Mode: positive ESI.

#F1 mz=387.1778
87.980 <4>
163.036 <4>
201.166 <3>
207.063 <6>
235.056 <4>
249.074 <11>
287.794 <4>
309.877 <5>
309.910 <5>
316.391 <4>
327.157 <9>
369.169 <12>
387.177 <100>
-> Ion C20H28NaO6+, likely [M+Na]+ of C20H28O6; structure open. Estimated probability 0.78. It comes off at 5.9 min.
Assigned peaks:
163.036 C7H8NaO3+
207.063 C9H12NaO4+
249.074 C11H14NaO5+
327.157 C18H24NaO4+ (loss of C2H4O2)
369.169 C20H26NaO5+ (loss of H2O)
387.177 C20H28NaO6+ (precursor)

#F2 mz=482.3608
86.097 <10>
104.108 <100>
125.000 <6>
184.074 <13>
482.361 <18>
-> Probably LPC O-16:0, C24H52NO6P, as [M+H]+. Estimated probability 0.84. It comes off at 6.0 min.
Assigned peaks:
86.097 C5H12N+
104.108 C5H14NO+
125.000 C2H6O4P+
184.074 C5H15NO4P+
482.361 C24H53NO6P+ (precursor)

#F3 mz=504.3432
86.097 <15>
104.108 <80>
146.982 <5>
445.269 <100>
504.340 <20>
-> Tentatively the lipid LPC O-16:0 (C24H52NO6P, [M+Na]+). Estimated probability 0.64. It comes off at 6.0 min.
Assigned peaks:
86.097 C5H12N+
104.108 C5H14NO+
146.982 C2H5NaO4P+
445.269 C21H43NaO6P+ (loss of C3H9N)
504.340 C24H52NNaO6P+ (precursor)

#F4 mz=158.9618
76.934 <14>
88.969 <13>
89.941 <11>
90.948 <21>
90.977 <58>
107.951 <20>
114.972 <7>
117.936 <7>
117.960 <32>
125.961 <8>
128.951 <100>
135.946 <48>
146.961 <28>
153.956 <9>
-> Likely inorganic or metal-containing ion. Estimated probability 0.80. It comes off at 6.1 min.

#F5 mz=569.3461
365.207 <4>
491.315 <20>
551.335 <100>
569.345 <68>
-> Best ion formula, uncertain: C32H50NaO7+. Estimated probability 0.88. It comes off at 6.2 min.
Assigned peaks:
491.315 C30H44NaO4+ (loss of C2H6O3)
551.335 C32H48NaO6+ (loss of H2O)
569.345 C32H50NaO7+ (precursor)

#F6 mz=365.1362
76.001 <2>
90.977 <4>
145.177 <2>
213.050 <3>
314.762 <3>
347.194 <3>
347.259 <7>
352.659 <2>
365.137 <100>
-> The ion is C20H22NaO5+. This ion alone may not settle the call. It comes off at 6.5 min.

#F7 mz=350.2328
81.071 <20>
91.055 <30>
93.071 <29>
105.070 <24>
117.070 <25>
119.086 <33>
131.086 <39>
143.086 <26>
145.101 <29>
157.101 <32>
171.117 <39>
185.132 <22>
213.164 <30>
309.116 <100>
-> Ion C20H32NO4+, likely [M+NH4]+ of C20H28O4; structure open. Estimated probability 0.78. It comes off at 6.5 min.
Assigned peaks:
81.071 C6H9+
91.055 C7H7+
93.071 C7H9+
105.070 C8H9+
117.070 C9H9+
119.086 C9H11+
131.086 C10H11+
143.086 C11H11+
145.101 C11H13+
157.101 C12H13+
171.117 C13H15+
213.164 C16H21+

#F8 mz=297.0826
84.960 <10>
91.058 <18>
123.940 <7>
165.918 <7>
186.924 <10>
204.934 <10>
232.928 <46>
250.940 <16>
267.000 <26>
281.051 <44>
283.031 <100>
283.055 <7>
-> Likely siloxane background ion. This scan alone may not settle the call. Estimated probability 0.93. It comes off at 6.7 min.

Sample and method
Organism: Stachytarpheta cayennensis
MS platform: Q Exactive
Material: plant
Latitude and longitude as deposited: 21.64 N, 158.07 W
Extract: methanol-water (4:1)
Method: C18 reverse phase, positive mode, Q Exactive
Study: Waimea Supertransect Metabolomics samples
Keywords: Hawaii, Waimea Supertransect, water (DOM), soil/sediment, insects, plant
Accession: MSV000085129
